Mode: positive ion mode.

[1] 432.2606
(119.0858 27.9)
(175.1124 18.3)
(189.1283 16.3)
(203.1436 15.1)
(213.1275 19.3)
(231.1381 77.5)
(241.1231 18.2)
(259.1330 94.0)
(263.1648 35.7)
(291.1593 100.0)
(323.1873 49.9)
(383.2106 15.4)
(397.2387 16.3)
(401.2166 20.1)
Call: Fragments with one fitting formula: 119.0858 C9H11+. tR 5.6 min.

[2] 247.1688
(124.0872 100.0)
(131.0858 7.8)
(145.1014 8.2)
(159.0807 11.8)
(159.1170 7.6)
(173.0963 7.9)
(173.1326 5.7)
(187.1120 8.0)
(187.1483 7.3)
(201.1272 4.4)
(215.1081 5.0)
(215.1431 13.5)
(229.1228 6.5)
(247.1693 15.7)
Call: Ion formula C16H23O2+; adduct and structure open. tR 5.4 min.

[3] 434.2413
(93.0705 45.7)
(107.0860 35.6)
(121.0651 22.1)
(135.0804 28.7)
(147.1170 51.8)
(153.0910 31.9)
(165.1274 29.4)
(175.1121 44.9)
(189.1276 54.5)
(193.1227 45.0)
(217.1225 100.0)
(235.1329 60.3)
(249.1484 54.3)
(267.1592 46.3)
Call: Tentative formulas, best first: C19H37N3O6P+ 0.28. Fragments with one fitting formula: 147.1170 C11H15+, 121.0651 C8H9O+, 107.0860 C8H11+, 93.0705 C7H9+. tR 5.0 min.

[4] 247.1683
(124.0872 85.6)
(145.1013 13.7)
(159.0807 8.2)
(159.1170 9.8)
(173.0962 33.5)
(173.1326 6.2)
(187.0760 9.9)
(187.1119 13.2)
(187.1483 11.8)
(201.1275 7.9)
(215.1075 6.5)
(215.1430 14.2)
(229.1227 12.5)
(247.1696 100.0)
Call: Ion formula C16H23O2+; adduct and structure open. tR 5.1 min.

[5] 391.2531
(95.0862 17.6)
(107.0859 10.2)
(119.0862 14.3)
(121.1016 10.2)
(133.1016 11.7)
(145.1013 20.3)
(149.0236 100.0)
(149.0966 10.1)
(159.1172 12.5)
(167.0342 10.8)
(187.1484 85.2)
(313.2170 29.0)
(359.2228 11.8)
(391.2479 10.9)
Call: Fragments with one fitting formula: 159.1172 C12H15+, 149.0966 C10H13O+, 145.1013 C11H13+, 133.1016 C10H13+, 121.1016 C9H13+, 119.0862 C9H11+, 107.0859 C8H11+, 95.0862 C7H11+. tR 5.7 min.

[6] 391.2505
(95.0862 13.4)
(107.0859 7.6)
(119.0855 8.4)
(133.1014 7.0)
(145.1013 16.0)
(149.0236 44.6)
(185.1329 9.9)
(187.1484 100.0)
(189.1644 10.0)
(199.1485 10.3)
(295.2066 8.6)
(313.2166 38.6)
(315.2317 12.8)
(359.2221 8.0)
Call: Fragments with one fitting formula: 145.1013 C11H13+, 133.1014 C10H13+, 119.0855 C9H11+, 107.0859 C8H11+, 95.0862 C7H11+. tR 5.7 min.

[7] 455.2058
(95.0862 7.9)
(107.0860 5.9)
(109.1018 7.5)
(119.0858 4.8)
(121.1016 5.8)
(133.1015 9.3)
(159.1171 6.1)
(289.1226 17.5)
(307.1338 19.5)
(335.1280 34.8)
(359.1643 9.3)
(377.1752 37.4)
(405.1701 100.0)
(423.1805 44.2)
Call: Tentative formulas, best first: C26H31O7+ 0.83. Under C26H31O7+: main product ions: 423.1805 C25H27O6+, 405.1701 C25H25O5+, 377.1752 C24H25O4+, 359.1643 C24H23O3+, 335.1280 C21H19O4+, 307.1338 C20H19O3+, 289.1226 C20H17O2+, 159.1171 C12H15+, 133.1015 C10H13+, 121.1016 C9H13+, 119.0858 C9H11+, 109.1018 C8H13+, 107.0860 C8H11+, 95.0862 C7H11+. Precursor loses CH4O to 423.1805. tR 6.4 min.

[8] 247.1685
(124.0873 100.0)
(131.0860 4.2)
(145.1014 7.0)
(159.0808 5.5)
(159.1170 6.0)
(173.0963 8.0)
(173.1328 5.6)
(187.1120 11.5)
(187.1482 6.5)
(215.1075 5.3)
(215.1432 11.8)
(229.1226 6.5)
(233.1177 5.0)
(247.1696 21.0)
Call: Ion formula C16H23O2+; adduct and structure open. tR 5.3 min.

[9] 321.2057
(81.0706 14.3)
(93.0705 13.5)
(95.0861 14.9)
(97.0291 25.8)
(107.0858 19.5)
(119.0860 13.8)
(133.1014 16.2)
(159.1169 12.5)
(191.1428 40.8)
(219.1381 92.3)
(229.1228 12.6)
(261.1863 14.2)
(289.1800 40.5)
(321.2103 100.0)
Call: Precursor loses CH4O to 289.1800, C2H4O2 to 261.1863. Fragments with one fitting formula: 159.1169 C12H15+, 133.1014 C10H13+, 119.0860 C9H11+, 107.0858 C8H11+, 97.0291 C5H5O2+, 95.0861 C7H11+, 93.0705 C7H9+, 81.0706 C6H9+. tR 6.0 min.

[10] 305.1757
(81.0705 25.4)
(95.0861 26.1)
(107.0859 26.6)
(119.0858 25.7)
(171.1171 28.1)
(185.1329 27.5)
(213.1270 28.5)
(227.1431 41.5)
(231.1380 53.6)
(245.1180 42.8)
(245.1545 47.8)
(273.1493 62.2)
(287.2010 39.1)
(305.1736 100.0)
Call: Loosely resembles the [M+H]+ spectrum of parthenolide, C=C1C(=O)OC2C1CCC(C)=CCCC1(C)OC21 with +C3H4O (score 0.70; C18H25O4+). Tentative formulas, best first: C18H25O4+ 0.84. Under C18H25O4+: fragment formulas: 273.1493 C17H21O3+, 245.1545 C16H21O2+, 245.1180 C15H17O3+, 231.1380 C15H19O2+, 227.1431 C16H19O+, 185.1329 C14H17+, 171.1171 C13H15+, 119.0858 C9H11+, 107.0859 C8H11+, 95.0861 C7H11+, 81.0705 C6H9+. Precursor loses C2H4O2 to 245.1545. tR 5.6 min.

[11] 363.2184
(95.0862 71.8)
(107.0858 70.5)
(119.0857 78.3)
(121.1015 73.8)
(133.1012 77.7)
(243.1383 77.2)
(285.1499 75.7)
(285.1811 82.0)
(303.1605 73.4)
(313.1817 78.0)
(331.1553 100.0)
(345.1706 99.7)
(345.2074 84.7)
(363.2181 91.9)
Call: Ion formula C21H31O5+; adduct and structure open. tR 5.0 min.
Fragment ions: 95.0862: C7H11+; 107.0858: C8H11+; 119.0857: C9H11+; 121.1015: C9H13+; 133.1012: C10H13+; 243.1383: C16H19O2+ loss of C5H12O3; 285.1499: C18H21O3+ loss of C3H10O2; 303.1605: C18H23O4+ loss of C3H8O; 313.1817: C20H25O3+ loss of CH6O2; 345.2074: C21H29O4+ loss of H2O; 363.2181: C21H31O5+ precursor

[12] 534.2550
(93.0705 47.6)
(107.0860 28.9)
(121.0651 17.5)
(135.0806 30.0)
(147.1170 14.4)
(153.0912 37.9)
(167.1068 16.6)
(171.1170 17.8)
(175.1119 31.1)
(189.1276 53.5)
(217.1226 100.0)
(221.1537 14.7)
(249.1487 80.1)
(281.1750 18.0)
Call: Tentative formulas, best first: C24H40NO12+ 0.86. If right, neutral C24H36O12, [M+NH4]+. Under C24H40NO12+: peaks explained: 281.1750 C16H25O4+, 249.1487 C15H21O3+, 221.1537 C14H21O2+, 217.1226 C14H17O2+, 189.1276 C13H17O+, 175.1119 C12H15O+, 171.1170 C13H15+, 167.1068 C10H15O2+, 153.0912 C9H13O2+, 147.1170 C11H15+, 135.0806 C9H11O+, 121.0651 C8H9O+, 107.0860 C8H11+, 93.0705 C7H9+. tR 5.5 min.

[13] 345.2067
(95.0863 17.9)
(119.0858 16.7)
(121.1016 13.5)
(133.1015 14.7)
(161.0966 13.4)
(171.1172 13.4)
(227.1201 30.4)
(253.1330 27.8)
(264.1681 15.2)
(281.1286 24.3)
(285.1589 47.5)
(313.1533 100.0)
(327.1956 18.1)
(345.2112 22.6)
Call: Ion formula C21H29O4+; adduct and structure open. tR 5.5 min.

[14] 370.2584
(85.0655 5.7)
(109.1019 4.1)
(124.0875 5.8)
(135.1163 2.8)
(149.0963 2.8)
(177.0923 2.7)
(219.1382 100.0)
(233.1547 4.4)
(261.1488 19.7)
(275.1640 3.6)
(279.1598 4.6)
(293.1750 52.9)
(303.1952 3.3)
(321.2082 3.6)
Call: Ion C20H36NO5+, likely [M+NH4]+ of C20H32O5; structure open. Much of the strong signal is not assigned to this ion. tR 6.2 min.

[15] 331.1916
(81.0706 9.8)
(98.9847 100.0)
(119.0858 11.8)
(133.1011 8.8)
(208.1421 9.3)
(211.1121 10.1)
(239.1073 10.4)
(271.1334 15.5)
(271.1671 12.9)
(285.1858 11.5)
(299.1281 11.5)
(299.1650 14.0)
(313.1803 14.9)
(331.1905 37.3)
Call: Ion formula C20H27O4+; adduct and structure open. tR 5.2 min.

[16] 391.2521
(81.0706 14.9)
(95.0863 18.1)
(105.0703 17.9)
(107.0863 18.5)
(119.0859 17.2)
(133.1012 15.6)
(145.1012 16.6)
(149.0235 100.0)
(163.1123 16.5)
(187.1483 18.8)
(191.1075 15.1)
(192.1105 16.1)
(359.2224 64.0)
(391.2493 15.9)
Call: Fragments with one fitting formula: 163.1123 C11H15O+, 145.1012 C11H13+, 133.1012 C10H13+, 119.0859 C9H11+, 107.0863 C8H11+, 105.0703 C8H9+, 95.0863 C7H11+, 81.0706 C6H9+. tR 5.4 min.

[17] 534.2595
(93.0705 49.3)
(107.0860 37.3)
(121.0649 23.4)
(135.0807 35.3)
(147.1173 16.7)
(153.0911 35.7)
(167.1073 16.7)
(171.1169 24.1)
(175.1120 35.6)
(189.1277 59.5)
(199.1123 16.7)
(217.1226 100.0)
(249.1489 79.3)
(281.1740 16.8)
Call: Tentative formulas, best first: C30H36N3O6+ 0.27. Fragments with one fitting formula: 171.1169 C13H15+, 147.1173 C11H15+, 107.0860 C8H11+, 93.0705 C7H9+. tR 5.6 min.

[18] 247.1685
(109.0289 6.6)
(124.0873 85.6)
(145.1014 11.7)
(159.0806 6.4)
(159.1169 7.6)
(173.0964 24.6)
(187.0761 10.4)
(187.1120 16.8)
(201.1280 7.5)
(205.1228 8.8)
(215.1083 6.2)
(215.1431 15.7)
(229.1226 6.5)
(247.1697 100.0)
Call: Ion formula C16H23O2+; adduct and structure open. tR 5.0 min.

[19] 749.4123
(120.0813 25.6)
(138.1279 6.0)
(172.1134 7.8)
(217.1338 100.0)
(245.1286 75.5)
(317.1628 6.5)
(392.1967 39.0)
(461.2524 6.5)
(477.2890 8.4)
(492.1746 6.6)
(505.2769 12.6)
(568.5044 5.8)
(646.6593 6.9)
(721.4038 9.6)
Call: Fragments with one fitting formula: 172.1134 C12H14N+, 138.1279 C9H16N+, 120.0813 C8H10N+. Possible markers: 120.0813 (phenylalanine immonium). tR 5.5 min.

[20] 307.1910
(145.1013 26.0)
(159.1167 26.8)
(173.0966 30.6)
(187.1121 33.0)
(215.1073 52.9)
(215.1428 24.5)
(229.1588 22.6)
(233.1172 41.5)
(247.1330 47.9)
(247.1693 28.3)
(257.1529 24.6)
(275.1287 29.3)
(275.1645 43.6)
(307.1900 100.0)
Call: Ion formula C18H27O4+; adduct and structure open. tR 5.4 min.
Fragment ions: 145.1013: C11H13+ loss of C7H14O4; 159.1167: C12H15+ loss of C6H12O4; 173.0966: C12H13O+ loss of C6H14O3; 187.1121: C13H15O+ loss of C5H12O3; 229.1588: C16H21O+ loss of C2H6O3; 233.1172: C14H17O3+ loss of C4H10O; 247.1330: C15H19O3+ loss of C3H8O; 247.1693: C16H23O2+ loss of C2H4O2; 275.1645: C17H23O3+ loss of CH4O; 307.1900: C18H27O4+ precursor

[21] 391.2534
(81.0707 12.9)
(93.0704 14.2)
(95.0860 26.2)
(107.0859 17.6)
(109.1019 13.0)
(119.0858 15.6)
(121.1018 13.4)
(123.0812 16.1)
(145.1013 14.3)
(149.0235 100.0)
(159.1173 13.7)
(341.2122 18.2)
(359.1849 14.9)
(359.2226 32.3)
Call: Fragments with one fitting formula: 159.1173 C12H15+, 145.1013 C11H13+, 123.0812 C8H11O+, 121.1018 C9H13+, 119.0858 C9H11+, 109.1019 C8H13+, 107.0859 C8H11+, 95.0860 C7H11+, 93.0704 C7H9+, 81.0707 C6H9+. tR 5.5 min.

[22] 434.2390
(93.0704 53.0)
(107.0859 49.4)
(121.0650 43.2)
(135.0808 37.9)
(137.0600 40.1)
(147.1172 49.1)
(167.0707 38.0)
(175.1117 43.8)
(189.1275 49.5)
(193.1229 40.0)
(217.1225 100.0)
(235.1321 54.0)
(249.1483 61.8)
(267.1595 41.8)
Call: Fragments with one fitting formula: 147.1172 C11H15+, 107.0859 C8H11+, 93.0704 C7H9+. tR 5.0 min.

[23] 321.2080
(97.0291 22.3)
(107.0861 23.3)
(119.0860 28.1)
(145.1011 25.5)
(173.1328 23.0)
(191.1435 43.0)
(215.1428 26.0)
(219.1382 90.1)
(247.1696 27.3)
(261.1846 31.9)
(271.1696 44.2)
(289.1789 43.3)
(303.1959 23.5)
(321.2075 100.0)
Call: Probably not a sample metabolite as such: calcium adduct ion, CaC18H33O2+. tR 5.9 min.

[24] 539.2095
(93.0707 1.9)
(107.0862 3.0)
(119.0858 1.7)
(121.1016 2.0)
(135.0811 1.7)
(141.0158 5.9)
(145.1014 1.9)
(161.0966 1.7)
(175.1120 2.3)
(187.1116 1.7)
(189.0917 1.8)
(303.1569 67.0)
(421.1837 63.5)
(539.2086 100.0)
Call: Tentative formulas, best first: C24H36NaO12+ 0.24. tR 5.5 min.

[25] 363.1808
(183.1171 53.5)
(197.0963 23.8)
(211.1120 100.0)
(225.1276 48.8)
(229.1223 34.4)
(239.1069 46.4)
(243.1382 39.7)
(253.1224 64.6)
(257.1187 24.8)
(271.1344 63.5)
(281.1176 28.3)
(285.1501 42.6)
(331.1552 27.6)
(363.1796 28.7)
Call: Ion C20H27O6+, likely [M+H]+ of C20H26O6; structure open. tR 5.1 min.
Fragment ions: 183.1171: C14H15+ loss of C6H12O6; 197.0963: C14H13O+ loss of C6H14O5; 211.1120: C15H15O+ loss of C5H12O5; 225.1276: C16H17O+ loss of C4H10O5; 229.1223: C15H17O2+ loss of C5H10O4; 243.1382: C16H19O2+ loss of C4H8O4; 253.1224: C17H17O2+ loss of C3H10O4; 257.1187: C16H17O3+ loss of C4H10O3; 271.1344: C17H19O3+ loss of C3H8O3; 281.1176: C18H17O3+ loss of C2H10O3; 285.1501: C18H21O3+ loss of C2H6O3; 331.1552: C19H23O5+ loss of CH4O; 363.1796: C20H27O6+ precursor

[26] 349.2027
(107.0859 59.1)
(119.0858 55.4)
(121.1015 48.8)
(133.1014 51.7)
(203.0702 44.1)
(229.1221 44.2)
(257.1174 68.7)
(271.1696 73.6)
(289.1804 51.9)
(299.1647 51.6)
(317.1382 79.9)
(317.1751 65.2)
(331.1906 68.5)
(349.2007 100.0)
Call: Ion C20H29O5+, likely [M+H]+ of C20H28O5; structure open. tR 5.1 min.
Fragment ions: 107.0859: C8H11+; 119.0858: C9H11+; 121.1015: C9H13+; 133.1014: C10H13+; 203.0702: C12H11O3+ loss of C8H18O2; 271.1696: C18H23O2+ loss of C2H6O3; 289.1804: C18H25O3+ loss of C2H4O2; 299.1647: C19H23O3+ loss of CH6O2; 317.1751: C19H25O4+ loss of CH4O; 331.1906: C20H27O4+ loss of H2O; 349.2007: C20H29O5+ precursor

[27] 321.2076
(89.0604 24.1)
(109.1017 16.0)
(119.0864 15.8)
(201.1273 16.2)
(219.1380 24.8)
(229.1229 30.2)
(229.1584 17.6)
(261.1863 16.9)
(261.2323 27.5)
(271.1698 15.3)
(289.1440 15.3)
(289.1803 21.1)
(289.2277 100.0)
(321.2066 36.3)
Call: Ion formula C19H29O4+; adduct and structure open. tR 5.7 min.
Fragment ions: 109.1017: C8H13+; 119.0864: C9H11+; 201.1273: C14H17O+ loss of C5H12O3; 219.1380: C14H19O2+ loss of C5H10O2; 261.1863: C17H25O2+ loss of C2H4O2; 271.1698: C18H23O2+ loss of CH6O2; 289.1803: C18H25O3+ loss of CH4O; 321.2066: C19H29O4+ precursor

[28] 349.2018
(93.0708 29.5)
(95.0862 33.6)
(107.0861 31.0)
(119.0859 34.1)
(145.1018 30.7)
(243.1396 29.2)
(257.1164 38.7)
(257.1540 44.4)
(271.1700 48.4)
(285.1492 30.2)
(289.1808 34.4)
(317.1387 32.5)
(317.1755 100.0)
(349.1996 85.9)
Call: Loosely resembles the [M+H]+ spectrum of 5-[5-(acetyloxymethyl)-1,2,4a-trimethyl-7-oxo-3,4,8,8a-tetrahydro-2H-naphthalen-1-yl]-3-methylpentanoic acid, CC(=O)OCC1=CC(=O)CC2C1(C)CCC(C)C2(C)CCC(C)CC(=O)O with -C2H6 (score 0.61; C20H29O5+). Tentative formulas, best first: C20H29O5+ 0.87. Under C20H29O5+: fragment formulas: 317.1755 C19H25O4+, 289.1808 C18H25O3+, 285.1492 C18H21O3+, 271.1700 C18H23O2+, 257.1540 C17H21O2+, 243.1396 C16H19O2+, 145.1018 C11H13+, 119.0859 C9H11+, 107.0861 C8H11+, 95.0862 C7H11+, 93.0708 C7H9+. Precursor loses C2H4O2 to 289.1808. tR 5.3 min.

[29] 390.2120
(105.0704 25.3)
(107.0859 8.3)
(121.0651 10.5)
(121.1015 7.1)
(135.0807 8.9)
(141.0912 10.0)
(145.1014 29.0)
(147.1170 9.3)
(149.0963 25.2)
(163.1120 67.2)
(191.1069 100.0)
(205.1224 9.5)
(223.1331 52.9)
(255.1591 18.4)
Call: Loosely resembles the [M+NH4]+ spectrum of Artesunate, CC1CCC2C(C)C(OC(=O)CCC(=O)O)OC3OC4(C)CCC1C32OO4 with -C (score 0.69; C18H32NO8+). Tentative formulas, best first: C18H32NO8+ 0.87. If right, neutral C18H28O8, [M+NH4]+. Under C18H32NO8+: main product ions: 255.1591 C14H23O4+, 223.1331 C13H19O3+, 205.1224 C13H17O2+, 191.1069 C12H15O2+, 163.1120 C11H15O+, 149.0963 C10H13O+, 147.1170 C11H15+, 145.1014 C11H13+, 141.0912 C8H13O2+, 135.0807 C9H11O+, 121.1015 C9H13+, 121.0651 C8H9O+, 107.0859 C8H11+, 105.0704 C8H9+. tR 5.4 min.

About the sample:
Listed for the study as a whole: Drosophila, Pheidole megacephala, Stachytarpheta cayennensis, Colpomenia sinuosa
Mass spectrometer: Q Exactive
Sample metadata: material: seawater dissolved organic matter; latitude and longitude as deposited: 21.64 N, 158.06 W; extract: methanol (100%); method: C18 reverse phase, positive mode, Q Exactive
Study: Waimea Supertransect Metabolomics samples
